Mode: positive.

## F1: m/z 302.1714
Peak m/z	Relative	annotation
70.0659	999	C4H8N+
84.0815	223	C5H10N+
85.0656	131	C5H9O+
86.0608	194	C4H8NO+
86.0971	733	C5H12N+
107.0497	141	C7H7O+
114.0555	270	C5H8NO2+
132.1023	318	C6H14NO2+
137.0602	104	C8H9O2+
143.1182	495	C7H15N2O+
189.1238	602	C8H17N2O3+
190.1276	107
257.1287	129
285.1248	180
Best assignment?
Ion C13H24N3O5+, likely [M+H]+ of C13H23N3O5; structure open. RT 6.9 min.

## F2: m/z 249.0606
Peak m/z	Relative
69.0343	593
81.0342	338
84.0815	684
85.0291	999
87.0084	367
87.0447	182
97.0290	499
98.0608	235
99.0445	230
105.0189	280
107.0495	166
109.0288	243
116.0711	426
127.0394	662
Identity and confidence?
Losses from the precursor: C6H10O5 to 87.0084. Fragments with one fitting formula: 127.0394 C6H7O3+, 109.0288 C6H5O2+, 105.0189 C3H5O4+, 99.0445 C5H7O2+, 98.0608 C5H8NO+, 97.0290 C5H5O2+, 87.0447 C4H7O2+, 87.0084 C3H3O3+, 85.0291 C4H5O2+, 81.0342 C5H5O+. RT 6.9 min.

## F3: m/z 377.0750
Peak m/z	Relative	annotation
91.0548	28	C7H7+
107.0496	144	C7H7O+
108.0530	55
137.0601	110	C8H9O2+
138.0546	97	C7H8NO2+
151.0755	55	C9H11O2+
163.0757	45	C10H11O2+
175.0755	22	C11H11O2+
243.1139	26	C14H15N2O2+
246.0849	28	C9H14N2O6+•
295.1354	24
359.1219	25
360.0470	23
377.0751	999	precursor
Annotation?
Best ion formula, uncertain: C15H18KN2O7+. Another ion of the same compound would help confirm this. RT 6.9 min.

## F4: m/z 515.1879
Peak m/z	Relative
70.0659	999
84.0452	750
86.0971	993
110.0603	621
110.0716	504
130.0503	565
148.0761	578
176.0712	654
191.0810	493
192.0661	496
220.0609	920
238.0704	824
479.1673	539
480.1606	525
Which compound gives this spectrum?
Losses from the precursor: 2 H2O to 479.1673. Fragments with one fitting formula: 130.0503 C5H8NO3+, 110.0716 C5H8N3+, 110.0603 C6H8NO+, 86.0971 C5H12N+, 84.0452 C4H6NO+, 70.0659 C4H8N+. Possible markers: 110.0716 (histidine immonium), 86.0971 (leucine or isoleucine immonium), 84.0452 (glutamate or glutamine fragment). RT 6.9 min.

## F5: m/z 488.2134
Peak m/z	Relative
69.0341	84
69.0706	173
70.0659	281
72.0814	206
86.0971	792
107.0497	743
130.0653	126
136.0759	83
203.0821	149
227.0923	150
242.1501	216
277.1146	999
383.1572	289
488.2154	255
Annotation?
Fragments with one fitting formula: 136.0759 C8H10NO+, 130.0653 C9H8N+, 107.0497 C7H7O+, 86.0971 C5H12N+, 72.0814 C4H10N+, 69.0706 C5H9+, 69.0341 C4H5O+. Possible markers: 86.0971 (leucine or isoleucine immonium). RT 6.9 min.

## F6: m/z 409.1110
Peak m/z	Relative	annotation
70.0657	7
107.0494	12	C7H7O+
137.0599	7
146.0603	8
203.0533	24	C6H12NaO6+
227.0529	31	C8H12NaO6+
247.0592	11	C11H12NaO5+
347.1103	18
363.1058	185	C16H20NaO8+
363.1512	7
364.1093	52
373.0903	16
391.1013	12	C17H20NaO9+
409.1114	999	precursor
What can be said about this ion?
Ion C17H22NaO10+, likely [M+Na]+ of C17H22O10; structure open. RT 6.9 min.

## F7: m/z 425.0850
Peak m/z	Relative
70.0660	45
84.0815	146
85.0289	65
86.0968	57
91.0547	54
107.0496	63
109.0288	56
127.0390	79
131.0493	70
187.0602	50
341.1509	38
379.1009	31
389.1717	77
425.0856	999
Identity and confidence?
Fragments with one fitting formula: 131.0493 C9H7O+, 127.0390 C6H7O3+, 109.0288 C6H5O2+, 107.0496 C7H7O+, 91.0547 C7H7+, 86.0968 C5H12N+, 85.0289 C4H5O2+, 84.0815 C5H10N+. Possible markers: 91.0547 (benzyl or tropylium), 86.0968 (leucine or isoleucine immonium), 84.0815 (lysine or pipecolate immonium). RT 6.9 min.

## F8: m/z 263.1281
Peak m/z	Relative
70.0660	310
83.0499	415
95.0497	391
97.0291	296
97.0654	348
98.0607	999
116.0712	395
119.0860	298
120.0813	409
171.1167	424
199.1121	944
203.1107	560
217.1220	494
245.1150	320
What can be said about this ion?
Losses from the precursor: CH2O2 + H2O to 199.1121. Fragments with one fitting formula: 120.0813 C8H10N+, 119.0860 C9H11+, 116.0712 C5H10NO2+, 98.0607 C5H8NO+, 97.0654 C6H9O+, 97.0291 C5H5O2+, 95.0497 C6H7O+, 83.0499 C5H7O+. Possible markers: 120.0813 (phenylalanine immonium). RT 6.9 min.

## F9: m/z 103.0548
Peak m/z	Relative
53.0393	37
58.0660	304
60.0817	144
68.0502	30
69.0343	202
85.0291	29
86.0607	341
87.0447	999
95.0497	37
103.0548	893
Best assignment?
Unknown. RT 7.0 min.

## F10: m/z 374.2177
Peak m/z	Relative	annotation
69.0707	250	C5H9+
84.0815	999	C5H10N+
85.0848	57
127.0395	21
144.1023	207	C7H14NO2+
246.1342	29
288.1449	46	C13H22NO6+
304.1402	20
306.1553	267	C13H24NO7+
307.1586	46
374.2184	632	precursor
Identity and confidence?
Best ion formula, uncertain: C18H32NO7+. RT 7.0 min.

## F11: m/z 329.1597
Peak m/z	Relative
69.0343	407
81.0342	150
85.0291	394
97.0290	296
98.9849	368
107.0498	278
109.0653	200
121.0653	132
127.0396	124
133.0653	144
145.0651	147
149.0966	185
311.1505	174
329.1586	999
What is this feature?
Losses from the precursor: H2O to 311.1505, C6H12O6 to 149.0966. Fragments with one fitting formula: 149.0966 C10H13O+, 127.0396 C6H7O3+, 121.0653 C8H9O+, 109.0653 C7H9O+, 107.0498 C7H7O+, 97.0290 C5H5O2+, 85.0291 C4H5O2+, 81.0342 C5H5O+. RT 7.0 min.

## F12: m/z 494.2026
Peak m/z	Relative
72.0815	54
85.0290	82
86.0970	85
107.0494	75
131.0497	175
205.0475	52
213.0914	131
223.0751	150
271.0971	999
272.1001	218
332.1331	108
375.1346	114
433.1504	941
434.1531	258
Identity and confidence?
Fragments with one fitting formula: 107.0494 C7H7O+, 86.0970 C5H12N+, 85.0290 C4H5O2+, 72.0815 C4H10N+. RT 7.0 min.

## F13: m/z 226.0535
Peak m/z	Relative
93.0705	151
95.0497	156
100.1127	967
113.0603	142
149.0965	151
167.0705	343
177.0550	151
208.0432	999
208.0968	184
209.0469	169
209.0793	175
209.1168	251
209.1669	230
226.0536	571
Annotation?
Losses from the precursor: H2O to 208.0432. Fragments with one fitting formula: 113.0603 C6H9O2+, 95.0497 C6H7O+, 93.0705 C7H9+. RT 7.0 min.

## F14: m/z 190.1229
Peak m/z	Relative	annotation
91.0549	163	C7H7+
105.0705	196	C8H9+
107.0497	127	C7H7O+
107.0860	148	C8H11+
117.0702	121	C9H9+
119.0859	174	C9H11+
131.0860	348	C10H11+
133.1016	230	C10H13+
145.1016	254	C11H13+
149.0237	558
149.0965	269	C10H13O+
150.0271	114
173.1329	171
190.1229	999	precursor
What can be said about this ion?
Best ion formula, uncertain: C12H16NO+. RT 7.0 min.

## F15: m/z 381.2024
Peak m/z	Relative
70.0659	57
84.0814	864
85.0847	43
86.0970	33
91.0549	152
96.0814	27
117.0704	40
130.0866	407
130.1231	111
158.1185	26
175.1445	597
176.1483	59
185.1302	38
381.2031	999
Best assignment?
Candidate ion formulas, none certain: C19H29N2O6+, score 0.56. If right, neutral C19H28N2O6, [M+H]+. Under C19H29N2O6+: main product ions: 175.1445 C8H19N2O2+, 130.1231 C7H16NO+, 130.0866 C6H12NO2+, 117.0704 C9H9+, 91.0549 C7H7+, 84.0814 C5H10N+, 70.0659 C4H8N+. RT 7.0 min.

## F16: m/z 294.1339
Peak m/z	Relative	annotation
72.0816	172	C4H10N+
102.0920	160	C5H12NO+
107.0497	999	C7H7O+
118.0867	364	C5H12NO2+
123.1171	81	C9H15+
137.0603	79	C8H9O2+
143.1183	91
160.0612	89	C6H10NO4+
189.1237	715
193.1389	81
194.1416	114
235.1447	164
276.1218	113
294.1347	109	precursor
Annotation?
Ion C15H20NO5+, likely [M+H]+ of C15H19NO5; structure open. RT 7.0 min.

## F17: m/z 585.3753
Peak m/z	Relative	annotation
58.0660	36
81.0706	84	C6H9+
84.0815	152	C5H10N+
102.0919	999	C5H12NO+
103.0952	42
123.1173	159	C9H15+
128.1073	62	C7H14NO+
145.0499	113	C6H9O4+
202.1077	369	C9H16NO4+
203.1113	25
284.1862	44	C15H26NO4+
302.1968	28
385.2708	21
585.3761	812	precursor
Which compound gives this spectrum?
Best ion formula, uncertain: C30H53N2O9+. RT 7.0 min.
Possible structures for C30H52N2O9 [M+H]+ (probability): CC1(C)CC(OC(=O)CCC(=O)OC2CC(C)(C)N(CCOC(=O)CCC(=O)O)C(C)(C)C2)CC(C)(C)N1CCO (in silico), p=0.10 | something else, p=0.90

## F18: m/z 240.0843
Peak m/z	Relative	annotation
84.0450	108	C4H6NO+
89.0602	69	C4H9O2+
93.0375	129
127.0005	102	C3H4NaO4+
134.0607	92	C8H8NO+
139.0395	145	C7H7O3+
152.0708	114	C8H10NO2+
162.0549	69	C9H8NO2+
180.0664	93	C9H10NO3+
194.0820	140
196.0947	315	C8H15NNaO3+
222.0764	368
222.1109	131
240.0846	999	precursor
What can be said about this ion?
Best ion formula, uncertain: C9H15NNaO5+. Another ion of the same compound would help confirm this. RT 7.0 min.

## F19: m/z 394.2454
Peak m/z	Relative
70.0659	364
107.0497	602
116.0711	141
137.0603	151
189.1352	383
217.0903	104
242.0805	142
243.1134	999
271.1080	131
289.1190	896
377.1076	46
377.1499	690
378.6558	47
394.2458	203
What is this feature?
Fragments with one fitting formula: 137.0603 C8H9O2+, 116.0711 C5H10NO2+, 107.0497 C7H7O+, 70.0659 C4H8N+. Possible markers: 70.0659 (proline immonium). RT 7.1 min.

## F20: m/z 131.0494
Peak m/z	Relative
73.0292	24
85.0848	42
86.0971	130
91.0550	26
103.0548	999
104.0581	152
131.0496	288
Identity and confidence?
Losses from the precursor: CO to 103.0548. Fragments with one fitting formula: 103.0548 C8H7+. RT 7.1 min.

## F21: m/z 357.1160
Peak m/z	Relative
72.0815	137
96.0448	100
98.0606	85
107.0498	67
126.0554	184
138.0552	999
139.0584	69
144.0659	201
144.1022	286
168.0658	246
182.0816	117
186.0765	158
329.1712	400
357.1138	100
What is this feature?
Best ion formula, uncertain: C14H22NaO9+. Another ion of the same compound would help confirm this. Some main peaks are unassigned, so the spectrum may be mixed. RT 7.1 min.

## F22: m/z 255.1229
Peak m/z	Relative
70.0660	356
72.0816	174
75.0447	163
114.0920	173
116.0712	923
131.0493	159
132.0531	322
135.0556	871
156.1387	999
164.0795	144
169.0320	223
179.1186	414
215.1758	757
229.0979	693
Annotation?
Fragments with one fitting formula: 116.0712 C5H10NO2+, 114.0920 C6H12NO+, 75.0447 C3H7O2+. RT 7.1 min.

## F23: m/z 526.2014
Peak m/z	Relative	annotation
121.0654	16	C8H9O+
138.0552	21	C7H8NO2+
208.0584	20	C8H11NNaO4+
226.0688	48
279.0956	19	C11H16N2NaO5+
298.0902	273
299.0930	34
351.1533	373	C15H24N2NaO6+
352.1569	63
379.1474	46
397.1589	174	C16H26N2NaO8+
398.1614	30
480.2005	13
526.2019	999	precursor
What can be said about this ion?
Best ion formula, uncertain: C21H33N3NaO11+. RT 7.1 min.

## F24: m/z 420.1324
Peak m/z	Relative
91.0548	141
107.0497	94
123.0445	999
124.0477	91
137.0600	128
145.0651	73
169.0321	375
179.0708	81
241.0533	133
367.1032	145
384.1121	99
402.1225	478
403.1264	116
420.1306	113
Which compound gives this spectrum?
Losses from the precursor: H2O to 402.1225. Candidate ion formulas, none certain: C17H26NO9S+, score 0.53. Under C17H26NO9S+: fragments: 402.1225 C17H24NO8S+, 384.1121 C17H22NO7S+, 241.0533 C11H13O4S+, 179.0708 C10H11O3+, 169.0321 C8H9O2S+, 145.0651 C10H9O+, 137.0600 C8H9O2+, 123.0445 C7H7O2+, 107.0497 C7H7O+, 91.0548 C7H7+. RT 7.1 min.

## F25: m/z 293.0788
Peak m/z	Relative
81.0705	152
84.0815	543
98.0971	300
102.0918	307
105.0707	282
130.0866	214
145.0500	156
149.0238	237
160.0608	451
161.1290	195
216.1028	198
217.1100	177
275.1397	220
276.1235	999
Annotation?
Fragments with one fitting formula: 160.0608 C6H10NO4+, 145.0500 C6H9O4+, 130.0866 C6H12NO2+, 105.0707 C8H9+, 102.0918 C5H12NO+, 84.0815 C5H10N+, 81.0705 C6H9+. Possible markers: 84.0815 (lysine or pipecolate immonium). RT 7.1 min.

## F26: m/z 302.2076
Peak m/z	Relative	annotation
72.0816	999	C4H10N+
86.0971	251	C5H12N+
132.1023	274	C6H14NO2+
141.0501	94
143.1182	335	C7H15N2O+
144.1022	327	C7H14NO2+
155.0705	110	C8H11O3+
156.0737	110
171.1132	509	C8H15N2O2+
181.0504	100
182.0536	132
203.1398	246	C9H19N2O3+
228.0955	115
243.1136	128
Annotation?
Best ion formula, uncertain: C14H28N3O4+. RT 7.1 min.
Possible structures for C14H27N3O4 [M+H]+ (probability): Val-Ala-Ile, CCC(C)C(NC(=O)C(C)NC(=O)C(N)C(C)C)C(=O)O, p=0.19 | Ala-Val-Leu, CC(C)CC(NC(=O)C(NC(=O)C(C)N)C(C)C)C(=O)O, p=0.08 | Val-Ala-Leu, CC(C)CC(NC(=O)C(C)NC(=O)C(N)C(C)C)C(=O)O, p=0.07 | Ala-Val-Ile, CCC(C)C(NC(=O)C(NC(=O)C(C)N)C(C)C)C(=O)O, p=0.04 | Gly-Ile-Ile, CCC(C)C(NC(=O)C(NC(=O)CN)C(C)CC)C(=O)O, p=0.04 | something else, p=0.58

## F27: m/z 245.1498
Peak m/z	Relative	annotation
69.0706	77	C5H9+
81.0706	131	C6H9+
83.0610	68	C4H7N2+
84.0451	177	C4H6NO+
86.0971	999	C5H12N+
87.1002	65
129.0662	133	C5H9N2O2+
130.0503	456	C5H8NO3+
147.0768	148	C5H11N2O3+
182.1549	77
200.1651	212
227.1184	147
228.1224	69
231.0893	163
Identity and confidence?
Likely hexanoylglutamine, CCCCCC(=O)NC(CCC(N)=O)C(=O)O or a close isomer (C11H20N2O4, [M+H]+). Likely class: Carboxylic acids and derivatives. RT 7.1 min.
Possible structures for C11H20N2O4 [M+H]+ (probability): isocaproylglutamine, CC(C)CCC(=O)NC(CCC(N)=O)C(=O)O, p=0.30 | hexanoylglutamine, CCCCCC(=O)NC(CCC(N)=O)C(=O)O, p=0.27 | something else, p=0.43

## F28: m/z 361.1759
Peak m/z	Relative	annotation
70.0658	202	C4H8N+
84.0815	999	C5H10N+
85.0289	169	C4H5O2+
107.0498	501	C7H7O+
120.0811	135	C8H10N+
137.0605	255	C8H9O2+
148.1124	207	C10H14N+
175.1233	262	C11H15N2+
204.0633	169
206.0424	278
237.1239	190	C12H17N2O3+
315.0991	146
343.0926	260
361.1775	110	precursor
Identity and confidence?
Best ion formula, uncertain: C19H25N2O5+. Another ion of the same compound would help confirm this. RT 7.1 min.

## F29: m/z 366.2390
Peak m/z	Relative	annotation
69.0343	131	C4H5O+
84.0815	231	C5H10N+
93.0705	419	C7H9+
107.0498	219	C7H7O+
145.0756	121
151.1122	258	C10H15O+
163.0869	187	C9H11N2O+
169.1230	108	C10H17O2+
207.0769	999	C10H11N2O3+
208.0803	223
243.1134	159
260.1972	104	C12H26N3O3+
323.1245	357
324.1277	139
What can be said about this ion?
Best ion formula, uncertain: C19H32N3O4+. A better scan would help confirm this. RT 7.1 min.

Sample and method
Organism or sample type: Cyrtopodium glutiniferum
Acquired on: Q Exactive Plus
Study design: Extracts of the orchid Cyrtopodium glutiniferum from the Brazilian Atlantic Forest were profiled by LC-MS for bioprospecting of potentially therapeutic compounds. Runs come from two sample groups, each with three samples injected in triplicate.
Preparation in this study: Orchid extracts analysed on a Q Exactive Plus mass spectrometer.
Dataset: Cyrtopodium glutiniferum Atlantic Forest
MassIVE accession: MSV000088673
